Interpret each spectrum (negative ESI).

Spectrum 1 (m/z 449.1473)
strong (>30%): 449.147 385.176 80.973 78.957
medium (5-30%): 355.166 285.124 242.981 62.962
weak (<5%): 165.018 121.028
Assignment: Likely formula C19H32O8P2 ([M-H]-, ion C19H31O8P2-). Retention time: 2.0 min. Collision energy 35.

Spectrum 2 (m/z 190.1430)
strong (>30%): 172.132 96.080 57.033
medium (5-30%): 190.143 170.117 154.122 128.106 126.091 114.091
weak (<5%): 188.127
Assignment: Composition C9H20NO3-; not identified further. Retention time: 2.0 min. Collision energy 35.

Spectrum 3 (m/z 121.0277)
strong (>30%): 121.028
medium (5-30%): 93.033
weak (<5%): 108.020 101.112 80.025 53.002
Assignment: Neutral losses: CO to 93.033. By mass alone: 108.020 C4H2N3O-. Retention time: 2.2 min. Collision energy 35.

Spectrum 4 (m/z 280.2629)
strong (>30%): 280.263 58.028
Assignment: Ion formula probably C18H34NO-. Retention time: 2.2 min. Collision energy 35.

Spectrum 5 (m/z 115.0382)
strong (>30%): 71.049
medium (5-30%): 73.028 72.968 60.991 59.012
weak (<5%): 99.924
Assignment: Neutral losses: CO2 to 71.049. The spectrum may be mixed. Retention time: 2.3 min. Collision energy 35.

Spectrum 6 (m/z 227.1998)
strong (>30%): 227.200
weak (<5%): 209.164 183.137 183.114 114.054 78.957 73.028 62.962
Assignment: Ion formula probably C14H27O2-. This scan alone may not settle the call. Retention time: 2.3 min. Collision energy 35.

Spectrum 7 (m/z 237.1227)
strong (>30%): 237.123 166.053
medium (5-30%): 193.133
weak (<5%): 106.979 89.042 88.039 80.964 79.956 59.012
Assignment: Ion formula probably C12H17N2O3-. This scan alone may not settle the call. Retention time: 2.4 min. Collision energy 35.

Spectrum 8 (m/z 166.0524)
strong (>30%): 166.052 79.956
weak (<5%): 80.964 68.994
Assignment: Likely inorganic or metal-containing ion. This scan alone may not settle the call. Confidence 0.77. Retention time: 2.5 min. Collision energy 35.

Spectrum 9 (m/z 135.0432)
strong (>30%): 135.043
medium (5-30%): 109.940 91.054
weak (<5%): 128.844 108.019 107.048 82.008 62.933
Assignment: Neutral losses: CO to 107.048, CO2 to 91.054. By mass alone: 108.019 C4H2N3O-. Retention time: 2.5 min. Collision energy 35.

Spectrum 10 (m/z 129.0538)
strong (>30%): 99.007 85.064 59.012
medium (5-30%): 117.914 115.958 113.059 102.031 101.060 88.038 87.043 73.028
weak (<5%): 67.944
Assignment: Neutral losses: C2H2O to 87.043, CO2 to 85.064. Retention time: 2.7 min. Collision energy 35.

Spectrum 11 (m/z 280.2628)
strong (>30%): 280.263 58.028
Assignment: Composition C18H34NO-; not identified further. Retention time: 2.7 min. Collision energy 35.

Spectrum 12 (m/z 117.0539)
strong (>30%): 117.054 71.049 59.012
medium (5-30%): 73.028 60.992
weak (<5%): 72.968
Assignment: Neutral losses: CH2O2 to 71.049, C4H8 to 60.992. Retention time: 2.7 min. Collision energy 35.

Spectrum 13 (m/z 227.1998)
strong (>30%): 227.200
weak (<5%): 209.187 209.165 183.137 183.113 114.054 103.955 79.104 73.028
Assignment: Ion formula probably C14H27O2-. This scan alone may not settle the call. Retention time: 2.7 min. Collision energy 35.

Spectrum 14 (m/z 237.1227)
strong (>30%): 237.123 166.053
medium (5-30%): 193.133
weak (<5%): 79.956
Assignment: Ion formula probably C12H17N2O3-. This scan alone may not settle the call. Retention time: 2.8 min. Collision energy 35.

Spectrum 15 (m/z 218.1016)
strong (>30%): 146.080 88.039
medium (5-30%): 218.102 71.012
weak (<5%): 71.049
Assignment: C9H17NO5, seen as [M-H]-; assigned to pantothenic acid, CC(C)(CO)C(O)C(=O)NCCC(=O)O. Retention time: 2.9 min. Collision energy 35.

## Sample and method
Organism: Mus musculus
MS platform: Thermo Q Exactive Orbitrap
Preparation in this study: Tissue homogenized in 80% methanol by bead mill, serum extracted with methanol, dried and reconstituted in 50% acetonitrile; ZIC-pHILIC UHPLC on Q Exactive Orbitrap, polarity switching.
Genotype: wild type dam
Treatment: 13C-glucose infusion of dam for 3 hours
Time: embryonic day 10
Material: fetal brain
Health: normal pregnancy (euglycemic)
Dataset: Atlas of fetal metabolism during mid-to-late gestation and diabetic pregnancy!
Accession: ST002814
